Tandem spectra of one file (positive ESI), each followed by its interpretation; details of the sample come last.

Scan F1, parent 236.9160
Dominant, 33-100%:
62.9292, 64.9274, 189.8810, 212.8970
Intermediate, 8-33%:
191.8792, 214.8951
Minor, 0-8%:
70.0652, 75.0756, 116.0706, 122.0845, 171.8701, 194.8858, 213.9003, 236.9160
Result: Reads as inorganic or metal-containing ion. The spectrum may be mixed. Retention time: 751 s. Energy setting: 53.

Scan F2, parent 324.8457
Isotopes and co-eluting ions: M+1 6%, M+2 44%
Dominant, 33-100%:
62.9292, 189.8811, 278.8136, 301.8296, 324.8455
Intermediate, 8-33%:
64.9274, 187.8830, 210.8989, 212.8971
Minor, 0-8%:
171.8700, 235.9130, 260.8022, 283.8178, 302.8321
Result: Reads as inorganic or metal-containing ion. Retention time: 751 s. Energy setting: 53.

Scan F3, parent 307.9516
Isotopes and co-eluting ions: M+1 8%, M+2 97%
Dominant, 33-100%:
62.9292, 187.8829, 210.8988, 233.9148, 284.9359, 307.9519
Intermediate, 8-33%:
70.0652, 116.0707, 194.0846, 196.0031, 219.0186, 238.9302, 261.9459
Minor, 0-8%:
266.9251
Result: Reads as inorganic or metal-containing ion. Retention time: 752 s. Energy setting: 53.

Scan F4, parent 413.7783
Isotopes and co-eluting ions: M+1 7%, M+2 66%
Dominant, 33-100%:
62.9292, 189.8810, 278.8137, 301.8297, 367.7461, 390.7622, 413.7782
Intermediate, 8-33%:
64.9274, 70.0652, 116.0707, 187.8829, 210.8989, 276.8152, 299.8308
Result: Reads as inorganic or metal-containing ion. Retention time: 752 s. Energy setting: 53.

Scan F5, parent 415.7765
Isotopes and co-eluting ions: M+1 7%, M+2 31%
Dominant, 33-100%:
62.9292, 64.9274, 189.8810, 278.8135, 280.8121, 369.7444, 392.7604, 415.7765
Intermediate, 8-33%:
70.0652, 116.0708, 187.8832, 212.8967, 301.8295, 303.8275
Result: Reads as inorganic or metal-containing ion. Retention time: 752 s. Energy setting: 53.

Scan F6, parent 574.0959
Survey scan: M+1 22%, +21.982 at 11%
Dominant, 33-100%:
136.0619 [C5H6N5+]
Intermediate, 8-33%:
92.0571, 97.0287 [C5H5O2+], 348.0702, 428.0357 [C9H20NO14P2+]
Minor, 0-8%:
70.0651 [C4H8N+], 116.0704 [C5H10NO2+], 119.0353 [C5H3N4+], 137.0467, 137.0650, 138.0522, 232.0830, 234.0765, 574.0942 [C16H26N5O14P2+ precursor]
Result: C16H26N5O14P2+; most likely C16H25N5O14P2 as [M+H]+. No structure assigned. Likely class: Purine nucleotides. Retention time: 753 s. Energy setting: 53.
Structure candidates for C16H25N5O14P2 [M+H]+, most likely first: CC1OC(OP(=O)(O)OP(=O)(O)OCC2OC(n3cnc4c(N)ncnc43)C(O)C2O)C(O)C(O)C1O: 0.17 | CC(OP(=O)(OCC1OC(n2cnc3c(N)ncnc32)C(O)C1O)OP(=O)(O)O)C(O)C(O)C(O)C=O: 0.04 | none of these: 0.79

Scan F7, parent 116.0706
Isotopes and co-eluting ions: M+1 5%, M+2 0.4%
Dominant, 33-100%:
70.0652 [C4H8N+ (CH2O2 lost)]
Intermediate, 8-33%:
116.0707 [C5H10NO2+ precursor]
Minor, 0-8%:
71.0685, 72.0809
Result: C5H10NO2+; most likely C5H9NO2 as [M+H]+. No structure assigned. Likely class: Carboxylic acids and derivatives. Retention time: 754 s. Energy setting: 53.
Structure candidates for C5H9NO2 [M+H]+, most likely first: Proline, O=C(O)C1CCCN1: 0.32 | 2-amino-3-methylbut-3-enoic acid, C=C(C)C(N)C(=O)O: 0.05 | Allylglycine, C=CCC(N)C(=O)O: 0.03 | none of these: 0.60

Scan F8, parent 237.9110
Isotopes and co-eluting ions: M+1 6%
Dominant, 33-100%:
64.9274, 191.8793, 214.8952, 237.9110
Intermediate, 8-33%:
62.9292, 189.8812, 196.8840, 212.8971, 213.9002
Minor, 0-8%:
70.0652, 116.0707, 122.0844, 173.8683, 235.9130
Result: Reads as inorganic or metal-containing ion. Retention time: 755 s. Energy setting: 53.

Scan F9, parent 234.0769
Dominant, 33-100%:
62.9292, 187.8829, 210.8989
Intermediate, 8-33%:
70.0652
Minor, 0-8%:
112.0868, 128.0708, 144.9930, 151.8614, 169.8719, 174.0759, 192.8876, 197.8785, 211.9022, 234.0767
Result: Best ion formula, uncertain: C7H17NNaO4S+. The call may need more than this one scan. Some main peaks are unassigned, so the spectrum may be mixed. The spectrum may be mixed. Retention time: 755 s. Energy setting: 53.

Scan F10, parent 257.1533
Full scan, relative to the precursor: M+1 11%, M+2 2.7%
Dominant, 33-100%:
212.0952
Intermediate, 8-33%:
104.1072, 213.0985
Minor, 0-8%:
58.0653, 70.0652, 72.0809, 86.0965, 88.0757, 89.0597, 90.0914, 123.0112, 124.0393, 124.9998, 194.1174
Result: Losses from the precursor: C2H7N to 212.0952. Low-mass fragments fit 104.1072 C5H14NO+, 58.0653 C3H8N+. Retention time: 755 s. Energy setting: 53.

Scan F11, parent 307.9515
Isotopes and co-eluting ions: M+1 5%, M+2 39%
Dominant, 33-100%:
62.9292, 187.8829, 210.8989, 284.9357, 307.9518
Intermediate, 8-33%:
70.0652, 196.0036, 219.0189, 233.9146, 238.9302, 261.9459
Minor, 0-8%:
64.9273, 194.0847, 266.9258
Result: Reads as inorganic or metal-containing ion. Retention time: 755 s. Energy setting: 53.

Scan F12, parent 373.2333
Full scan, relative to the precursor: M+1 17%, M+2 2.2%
Dominant, 33-100%:
100.1123 [C6H14N+], 182.1540 [C11H20NO+], 210.1490 [C12H20NO2+], 337.2121 [C18H29N2O4+ (2 H2O lost)], 355.2226 [C18H31N2O5+ (H2O lost)]
Intermediate, 8-33%:
111.0442 [C6H7O2+], 128.0707 [C6H10NO2+], 140.0707 [C7H10NO2+], 211.1524, 227.1754 [C12H23N2O2+], 228.1593 [C12H22NO3+ (piece *CCCCCCNC(=O)CCCCC(=O)O)], 338.2154, 356.2261, 373.2334 [C18H33N2O6+ precursor]
Result: [M+H]+ of C18H32N2O6, probably O=C(O)CCCCC(=O)NCCCCCCNC(=O)CCCCC(=O)O. Retention time: 756 s. Energy setting: 53.
Structure candidates for C18H32N2O6 [M+H]+, most likely first: O=C(O)CCCCC(=O)NCCCCCCNC(=O)CCCCC(=O)O: 0.76 | none of these: 0.24

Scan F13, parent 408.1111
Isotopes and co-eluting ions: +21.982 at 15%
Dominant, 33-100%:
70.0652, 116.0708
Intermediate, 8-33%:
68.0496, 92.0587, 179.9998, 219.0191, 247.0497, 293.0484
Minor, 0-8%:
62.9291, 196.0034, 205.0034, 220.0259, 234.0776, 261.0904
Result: Low-mass fragments fit 116.0708 C5H10NO2+, 70.0652 C4H8N+, 68.0496 C4H6N+. Possible markers: 70.0652 (proline immonium). Retention time: 756 s. Energy setting: 53.

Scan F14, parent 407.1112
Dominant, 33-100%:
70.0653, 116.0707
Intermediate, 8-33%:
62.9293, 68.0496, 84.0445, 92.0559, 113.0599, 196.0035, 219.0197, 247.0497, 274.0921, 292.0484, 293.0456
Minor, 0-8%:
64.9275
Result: Low-mass fragments fit 116.0707 C5H10NO2+, 113.0599 C6H9O2+, 84.0445 C4H6NO+, 70.0653 C4H8N+, 68.0496 C4H6N+. Possible markers: 70.0653 (proline immonium). The spectrum may be mixed. Retention time: 756 s. Energy setting: 53.

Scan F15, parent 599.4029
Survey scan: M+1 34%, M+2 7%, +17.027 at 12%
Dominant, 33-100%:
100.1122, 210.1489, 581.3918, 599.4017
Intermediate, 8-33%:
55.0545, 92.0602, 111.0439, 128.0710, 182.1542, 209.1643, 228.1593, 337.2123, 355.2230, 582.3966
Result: Losses from the precursor: H2O to 581.3918. Low-mass fragments fit 128.0710 C6H10NO2+, 111.0439 C6H7O2+, 100.1122 C6H14N+, 55.0545 C4H7+. Ranked ion formulas (unconfirmed): C33H56N2NaO6+ (88% of fragment height). Retention time: 757 s. Energy setting: 53.

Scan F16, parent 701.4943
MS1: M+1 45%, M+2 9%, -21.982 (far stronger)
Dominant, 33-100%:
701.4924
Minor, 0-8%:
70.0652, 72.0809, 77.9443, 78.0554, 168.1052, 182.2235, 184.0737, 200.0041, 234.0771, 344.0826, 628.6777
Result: Low-mass fragments fit 78.0554 C2H8NO2+, 72.0809 C4H10N+, 70.0652 C4H8N+. Possible markers: 70.0652 (proline immonium). Retention time: 757 s. Energy setting: 53.

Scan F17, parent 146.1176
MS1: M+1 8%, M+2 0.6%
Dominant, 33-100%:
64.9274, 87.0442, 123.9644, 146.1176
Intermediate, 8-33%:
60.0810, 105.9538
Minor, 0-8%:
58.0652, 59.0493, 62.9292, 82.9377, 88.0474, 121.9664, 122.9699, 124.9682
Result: Ion formula C7H16NO2+; adduct and structure open. Some main peaks are unassigned, so the spectrum may be mixed. Retention time: 758 s. Energy setting: 53.

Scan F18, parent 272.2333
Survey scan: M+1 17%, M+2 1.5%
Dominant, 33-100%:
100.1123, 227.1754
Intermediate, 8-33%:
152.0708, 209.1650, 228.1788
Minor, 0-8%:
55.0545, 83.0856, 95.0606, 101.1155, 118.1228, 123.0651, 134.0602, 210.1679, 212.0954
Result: Losses from the precursor: C2H7N to 227.1754. Ranked ion formulas (unconfirmed): C14H30N3O2+ (66% of fragment height). Under C14H30N3O2+: assigned ions: 227.1754 C12H23N2O2+, 209.1650 C12H21N2O+, 100.1123 C6H14N+, 55.0545 C4H7+. Retention time: 758 s. Energy setting: 53.

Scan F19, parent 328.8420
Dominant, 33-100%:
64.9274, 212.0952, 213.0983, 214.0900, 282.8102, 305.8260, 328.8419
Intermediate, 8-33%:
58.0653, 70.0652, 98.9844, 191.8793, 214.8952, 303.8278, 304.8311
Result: Low-mass fragments fit 70.0652 C4H8N+, 58.0653 C3H8N+. The spectrum may be mixed. Retention time: 759 s. Energy setting: 53.

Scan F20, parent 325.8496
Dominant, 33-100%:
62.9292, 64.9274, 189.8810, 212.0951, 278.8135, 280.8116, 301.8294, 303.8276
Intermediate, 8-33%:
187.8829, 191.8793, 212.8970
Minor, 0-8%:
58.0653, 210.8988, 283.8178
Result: Reads as inorganic or metal-containing ion. Retention time: 759 s. Energy setting: 53.

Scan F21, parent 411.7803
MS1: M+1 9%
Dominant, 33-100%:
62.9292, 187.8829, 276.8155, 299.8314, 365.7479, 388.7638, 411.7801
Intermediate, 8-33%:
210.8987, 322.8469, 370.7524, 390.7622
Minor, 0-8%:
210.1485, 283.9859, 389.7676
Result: Reads as inorganic or metal-containing ion. Retention time: 760 s. Energy setting: 53.

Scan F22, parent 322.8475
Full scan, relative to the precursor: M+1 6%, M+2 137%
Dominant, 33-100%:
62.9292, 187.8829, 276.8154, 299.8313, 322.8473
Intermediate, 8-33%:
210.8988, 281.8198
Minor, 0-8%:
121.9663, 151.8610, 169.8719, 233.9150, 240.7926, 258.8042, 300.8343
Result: Reads as inorganic or metal-containing ion. Retention time: 763 s. Energy setting: 53.

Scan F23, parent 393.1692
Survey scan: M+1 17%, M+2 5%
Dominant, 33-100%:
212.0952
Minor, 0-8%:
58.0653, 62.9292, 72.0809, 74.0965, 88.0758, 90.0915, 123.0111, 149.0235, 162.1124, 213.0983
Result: Low-mass fragments fit 58.0653 C3H8N+. Ranked ion formulas (unconfirmed): C16H29N2O7S+ (86% of fragment height). Retention time: 763 s. Energy setting: 53.

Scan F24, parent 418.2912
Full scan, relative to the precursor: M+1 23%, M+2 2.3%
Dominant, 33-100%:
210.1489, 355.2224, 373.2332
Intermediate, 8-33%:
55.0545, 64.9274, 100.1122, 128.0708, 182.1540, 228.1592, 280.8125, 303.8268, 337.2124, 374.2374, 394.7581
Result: Losses from the precursor: C2H7N to 373.2332. Ranked ion formulas (unconfirmed): C20H40N3O6+ (59% of fragment height). If right, neutral C20H39N3O6, [M+H]+. Under C20H40N3O6+: peaks explained: 373.2332 C18H33N2O6+, 355.2224 C18H31N2O5+, 337.2124 C18H29N2O4+, 228.1592 C12H22NO3+, 210.1489 C12H20NO2+, 182.1540 C11H20NO+, 128.0708 C6H10NO2+, 100.1122 C6H14N+, 55.0545 C4H7+. Retention time: 763 s. Energy setting: 53.

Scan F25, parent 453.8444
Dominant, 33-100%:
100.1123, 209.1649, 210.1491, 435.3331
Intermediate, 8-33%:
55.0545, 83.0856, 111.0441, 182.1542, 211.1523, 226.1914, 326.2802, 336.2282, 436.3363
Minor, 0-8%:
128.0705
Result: Low-mass fragments fit 128.0705 C6H10NO2+, 111.0441 C6H7O2+, 100.1123 C6H14N+, 83.0856 C6H11+, 55.0545 C4H7+. The spectrum may be mixed. Retention time: 763 s. Energy setting: 53.

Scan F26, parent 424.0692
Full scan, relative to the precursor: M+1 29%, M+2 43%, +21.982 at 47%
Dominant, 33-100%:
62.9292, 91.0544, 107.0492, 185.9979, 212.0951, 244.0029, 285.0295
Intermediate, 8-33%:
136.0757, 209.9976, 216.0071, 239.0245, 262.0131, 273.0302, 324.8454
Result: Low-mass fragments fit 136.0757 C8H10NO+, 107.0492 C7H7O+, 91.0544 C7H7+. Possible markers: 136.0757 (tyrosine immonium), 91.0544 (benzyl or tropylium). Retention time: 763 s. Energy setting: 53.

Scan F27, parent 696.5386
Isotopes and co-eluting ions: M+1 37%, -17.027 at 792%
Dominant, 33-100%:
100.1122 [C6H14N+], 210.1490 [C12H20NO2+], 679.5108 [C36H67N6O6+ (NH3 lost)], 680.5137
Intermediate, 8-33%:
55.0545 [C4H7+], 209.1648 [C12H21N2O+]
Minor, 0-8%:
83.0856 [C6H11+], 111.0442 [C6H7O2+], 128.0706 [C6H10NO2+], 182.1539 [C11H20NO+], 226.1911 [C12H24N3O+], 326.2807 [C18H36N3O2+], 336.2274, 661.5022 [C36H65N6O5+ (H2O + NH3 lost)]
Result: Tentatively O=C1CCCCC(=O)NCCCCCCNC(=O)CCCCC(=O)NCCCCCCNC(=O)CCCCC(=O)NCCCCCCN1 or a related isomer (C36H66N6O6, [M+NH4]+). Retention time: 764 s. Energy setting: 53.
Structure candidates for C36H66N6O6 [M+NH4]+, most likely first: O=C1CCCCC(=O)NCCCCCCNC(=O)CCCCC(=O)NCCCCCCNC(=O)CCCCC(=O)NCCCCCCN1: 0.36 | none of these: 0.64

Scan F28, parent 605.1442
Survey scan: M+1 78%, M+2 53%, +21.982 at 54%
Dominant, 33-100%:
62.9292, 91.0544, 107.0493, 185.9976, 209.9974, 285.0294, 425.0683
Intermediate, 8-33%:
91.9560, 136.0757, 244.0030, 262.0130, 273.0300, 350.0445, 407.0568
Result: Low-mass fragments fit 136.0757 C8H10NO+, 107.0493 C7H7O+, 91.0544 C7H7+. Possible markers: 136.0757 (tyrosine immonium), 91.0544 (benzyl or tropylium). Retention time: 764 s. Energy setting: 53.

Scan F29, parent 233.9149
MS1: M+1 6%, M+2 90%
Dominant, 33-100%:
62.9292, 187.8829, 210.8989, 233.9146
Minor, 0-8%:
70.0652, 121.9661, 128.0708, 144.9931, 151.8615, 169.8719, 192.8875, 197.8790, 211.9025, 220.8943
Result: Reads as inorganic or metal-containing ion. Retention time: 765 s. Energy setting: 53.

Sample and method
Mass spectrometer: Thermo Q Exactive Orbitrap
Method: MS/MS positive mode
Run type: pooled QC
Run details: material: Cultured cells; chromatography: HILIC; SeQuant ZIC-pHILIC (150 x 4.2 mm, 5 um)
Title: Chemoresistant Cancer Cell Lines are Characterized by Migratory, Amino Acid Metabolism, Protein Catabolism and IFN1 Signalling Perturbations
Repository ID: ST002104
